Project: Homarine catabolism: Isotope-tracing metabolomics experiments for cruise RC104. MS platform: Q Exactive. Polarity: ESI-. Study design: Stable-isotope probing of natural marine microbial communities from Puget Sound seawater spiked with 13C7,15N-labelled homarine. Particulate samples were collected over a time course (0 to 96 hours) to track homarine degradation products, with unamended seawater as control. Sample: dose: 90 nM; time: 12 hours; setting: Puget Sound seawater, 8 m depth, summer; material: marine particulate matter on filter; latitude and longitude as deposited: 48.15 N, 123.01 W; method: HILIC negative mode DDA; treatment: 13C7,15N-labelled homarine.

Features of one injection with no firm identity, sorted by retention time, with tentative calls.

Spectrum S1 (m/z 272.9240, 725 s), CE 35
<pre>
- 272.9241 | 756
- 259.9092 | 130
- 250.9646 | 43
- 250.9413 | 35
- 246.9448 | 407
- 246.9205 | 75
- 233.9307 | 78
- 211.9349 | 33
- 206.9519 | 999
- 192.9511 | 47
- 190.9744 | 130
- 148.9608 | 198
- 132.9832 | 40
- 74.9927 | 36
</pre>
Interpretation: Likely inorganic or metal-containing ion.

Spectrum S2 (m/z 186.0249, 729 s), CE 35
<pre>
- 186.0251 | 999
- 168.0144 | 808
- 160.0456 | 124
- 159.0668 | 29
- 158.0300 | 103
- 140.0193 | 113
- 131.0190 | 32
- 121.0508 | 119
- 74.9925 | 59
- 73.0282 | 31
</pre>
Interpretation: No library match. No formula scored well. Losses from the precursor: H2O to 168.0144, CO to 158.0300, CH2O2 to 140.0193.

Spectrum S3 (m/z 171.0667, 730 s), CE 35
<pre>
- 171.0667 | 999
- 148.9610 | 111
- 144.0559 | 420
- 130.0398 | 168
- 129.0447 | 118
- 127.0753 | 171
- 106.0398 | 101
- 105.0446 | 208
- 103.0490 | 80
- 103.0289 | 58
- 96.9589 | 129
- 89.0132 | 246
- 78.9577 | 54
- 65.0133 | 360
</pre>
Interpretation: Best ion formula, uncertain: C9H7N4-. This spectrum alone may not be enough to confirm it. The spectrum may be mixed.

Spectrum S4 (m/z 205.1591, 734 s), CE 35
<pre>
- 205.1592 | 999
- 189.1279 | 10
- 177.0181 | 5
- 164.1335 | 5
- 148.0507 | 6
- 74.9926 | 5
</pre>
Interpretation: Best ion formula, uncertain: C14H21O-. A better scan would help confirm this.

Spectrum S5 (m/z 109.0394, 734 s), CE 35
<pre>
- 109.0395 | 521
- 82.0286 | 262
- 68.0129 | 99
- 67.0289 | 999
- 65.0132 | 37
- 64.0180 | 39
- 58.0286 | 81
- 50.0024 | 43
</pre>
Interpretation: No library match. No formula scored well. Losses from the precursor: HCN to 82.0286, C2H2O to 67.0289.

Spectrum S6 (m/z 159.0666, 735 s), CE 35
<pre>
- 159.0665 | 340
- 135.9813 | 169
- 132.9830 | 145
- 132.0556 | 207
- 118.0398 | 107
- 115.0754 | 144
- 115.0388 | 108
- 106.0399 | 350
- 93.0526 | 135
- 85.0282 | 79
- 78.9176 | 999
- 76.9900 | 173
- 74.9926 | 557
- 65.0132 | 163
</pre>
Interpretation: Best ion formula, uncertain: C7H11O4-. A better scan would help confirm this. Much of the strong signal is not assigned to this ion.

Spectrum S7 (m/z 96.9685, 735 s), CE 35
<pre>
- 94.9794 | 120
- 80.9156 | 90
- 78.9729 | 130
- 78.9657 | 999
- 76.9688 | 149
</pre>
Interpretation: Likely inorganic or metal-containing ion.

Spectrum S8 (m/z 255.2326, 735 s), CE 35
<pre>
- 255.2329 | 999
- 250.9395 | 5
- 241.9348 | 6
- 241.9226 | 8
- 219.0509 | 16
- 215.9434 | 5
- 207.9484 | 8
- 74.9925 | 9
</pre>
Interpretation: Composition C16H31O2-; not identified further.

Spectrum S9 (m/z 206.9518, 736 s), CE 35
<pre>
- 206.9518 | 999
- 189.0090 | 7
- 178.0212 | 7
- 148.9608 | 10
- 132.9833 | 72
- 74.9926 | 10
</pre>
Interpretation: Likely inorganic or metal-containing ion. A better scan would help confirm this.

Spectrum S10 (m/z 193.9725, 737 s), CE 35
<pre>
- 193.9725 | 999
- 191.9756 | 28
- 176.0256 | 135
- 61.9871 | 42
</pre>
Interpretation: Likely inorganic or metal-containing ion. A better scan would help confirm this.

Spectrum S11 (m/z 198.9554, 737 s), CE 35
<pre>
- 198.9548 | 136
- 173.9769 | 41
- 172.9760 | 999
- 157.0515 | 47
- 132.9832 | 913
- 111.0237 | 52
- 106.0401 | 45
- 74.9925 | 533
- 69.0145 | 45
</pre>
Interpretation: Likely inorganic or metal-containing ion.

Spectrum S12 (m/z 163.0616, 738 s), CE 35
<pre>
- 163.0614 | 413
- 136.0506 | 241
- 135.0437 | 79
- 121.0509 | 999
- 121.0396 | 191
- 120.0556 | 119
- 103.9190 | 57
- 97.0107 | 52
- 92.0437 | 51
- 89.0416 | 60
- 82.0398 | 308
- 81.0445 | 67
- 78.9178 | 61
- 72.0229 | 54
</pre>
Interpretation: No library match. No formula scored well. Losses from the precursor: HCN to 136.0506, C2H2O to 121.0509, HNCO to 120.0556. Fragments with one fitting formula: 121.0509 C4H9O4-.

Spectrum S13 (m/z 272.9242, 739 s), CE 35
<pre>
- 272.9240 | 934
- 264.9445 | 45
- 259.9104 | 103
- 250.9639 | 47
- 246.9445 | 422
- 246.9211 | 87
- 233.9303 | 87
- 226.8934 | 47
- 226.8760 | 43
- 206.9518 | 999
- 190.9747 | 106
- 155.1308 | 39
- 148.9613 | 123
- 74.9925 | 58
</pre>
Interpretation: Likely inorganic or metal-containing ion.

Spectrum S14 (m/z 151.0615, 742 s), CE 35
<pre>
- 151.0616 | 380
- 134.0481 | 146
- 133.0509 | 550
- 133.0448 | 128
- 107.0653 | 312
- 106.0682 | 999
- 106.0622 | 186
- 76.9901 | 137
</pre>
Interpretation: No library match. No formula scored well. Losses from the precursor: H2O to 133.0509. Fragments with one fitting formula: 133.0509 C5H9O4-.

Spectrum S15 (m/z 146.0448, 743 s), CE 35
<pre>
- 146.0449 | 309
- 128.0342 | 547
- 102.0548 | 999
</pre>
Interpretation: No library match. No formula scored well. Losses from the precursor: H2O to 128.0342, CO2 to 102.0548.

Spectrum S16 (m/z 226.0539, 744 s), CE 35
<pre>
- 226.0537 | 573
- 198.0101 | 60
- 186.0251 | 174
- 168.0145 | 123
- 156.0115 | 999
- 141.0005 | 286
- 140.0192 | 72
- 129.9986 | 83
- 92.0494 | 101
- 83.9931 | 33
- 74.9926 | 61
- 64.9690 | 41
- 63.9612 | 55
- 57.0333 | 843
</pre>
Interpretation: Composition C10H12NO3S-; not identified further. A better scan would help confirm this.

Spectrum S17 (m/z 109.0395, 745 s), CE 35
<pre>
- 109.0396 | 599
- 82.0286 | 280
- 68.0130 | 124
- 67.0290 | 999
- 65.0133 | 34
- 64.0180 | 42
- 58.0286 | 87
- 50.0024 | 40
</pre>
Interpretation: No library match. No formula scored well. Losses from the precursor: HCN to 82.0286, C2H2O to 67.0290.

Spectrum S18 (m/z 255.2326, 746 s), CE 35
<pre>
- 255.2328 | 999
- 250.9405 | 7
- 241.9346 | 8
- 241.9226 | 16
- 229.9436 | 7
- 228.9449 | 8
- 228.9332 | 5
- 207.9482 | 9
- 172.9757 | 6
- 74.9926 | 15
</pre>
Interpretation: Best ion formula, uncertain: C16H31O2-.

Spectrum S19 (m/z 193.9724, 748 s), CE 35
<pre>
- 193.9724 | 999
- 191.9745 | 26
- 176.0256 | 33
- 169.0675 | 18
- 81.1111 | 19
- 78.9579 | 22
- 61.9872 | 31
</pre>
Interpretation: Likely inorganic or metal-containing ion. A better scan would help confirm this.

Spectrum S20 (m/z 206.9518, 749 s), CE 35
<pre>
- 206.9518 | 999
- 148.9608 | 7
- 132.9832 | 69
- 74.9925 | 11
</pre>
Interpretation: Likely inorganic or metal-containing ion. A better scan would help confirm this.

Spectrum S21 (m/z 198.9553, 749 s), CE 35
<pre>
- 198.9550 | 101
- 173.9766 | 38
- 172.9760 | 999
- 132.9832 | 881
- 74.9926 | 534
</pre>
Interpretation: Likely inorganic or metal-containing ion.

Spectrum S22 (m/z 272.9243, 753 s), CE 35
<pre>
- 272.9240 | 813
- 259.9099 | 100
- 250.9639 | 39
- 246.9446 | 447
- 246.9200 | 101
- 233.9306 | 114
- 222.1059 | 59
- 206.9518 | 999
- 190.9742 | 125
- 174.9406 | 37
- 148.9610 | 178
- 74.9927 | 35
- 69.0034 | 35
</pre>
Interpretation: Likely inorganic or metal-containing ion.

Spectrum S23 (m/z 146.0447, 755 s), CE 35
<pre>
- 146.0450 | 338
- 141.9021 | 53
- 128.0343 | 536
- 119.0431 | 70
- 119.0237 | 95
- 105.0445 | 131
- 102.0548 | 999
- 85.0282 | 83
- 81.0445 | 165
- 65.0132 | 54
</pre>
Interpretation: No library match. No formula scored well. Losses from the precursor: H2O to 128.0343, CO2 to 102.0548. The spectrum may be mixed.

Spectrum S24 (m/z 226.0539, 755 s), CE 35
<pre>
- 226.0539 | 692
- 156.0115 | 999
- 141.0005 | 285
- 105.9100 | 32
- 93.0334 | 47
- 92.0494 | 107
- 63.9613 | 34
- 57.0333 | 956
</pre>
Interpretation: Composition C10H12NO3S-; not identified further. A better scan would help confirm this.

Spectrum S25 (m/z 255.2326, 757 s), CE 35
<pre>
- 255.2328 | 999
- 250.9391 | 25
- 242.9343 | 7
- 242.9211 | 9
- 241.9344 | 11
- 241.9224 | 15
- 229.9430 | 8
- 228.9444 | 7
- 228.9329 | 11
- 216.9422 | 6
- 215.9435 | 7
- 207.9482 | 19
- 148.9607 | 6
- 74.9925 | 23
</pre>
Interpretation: Composition C16H31O2-; not identified further.

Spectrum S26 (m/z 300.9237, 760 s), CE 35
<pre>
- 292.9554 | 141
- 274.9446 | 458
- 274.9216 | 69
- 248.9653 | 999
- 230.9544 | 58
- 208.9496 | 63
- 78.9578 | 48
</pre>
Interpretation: Likely inorganic or metal-containing ion.

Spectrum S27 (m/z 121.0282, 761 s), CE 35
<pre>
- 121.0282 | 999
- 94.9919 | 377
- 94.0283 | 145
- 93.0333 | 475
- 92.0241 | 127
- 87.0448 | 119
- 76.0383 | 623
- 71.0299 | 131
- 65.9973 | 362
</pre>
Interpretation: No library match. No formula scored well. Losses from the precursor: CO to 93.0333. The spectrum may be mixed.

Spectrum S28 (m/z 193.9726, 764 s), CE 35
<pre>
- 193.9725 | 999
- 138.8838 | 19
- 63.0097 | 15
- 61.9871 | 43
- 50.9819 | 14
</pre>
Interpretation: Likely inorganic or metal-containing ion.

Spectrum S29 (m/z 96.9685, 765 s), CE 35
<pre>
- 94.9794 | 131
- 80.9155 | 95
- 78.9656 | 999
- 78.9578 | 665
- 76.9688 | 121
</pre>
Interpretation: Likely inorganic or metal-containing ion.
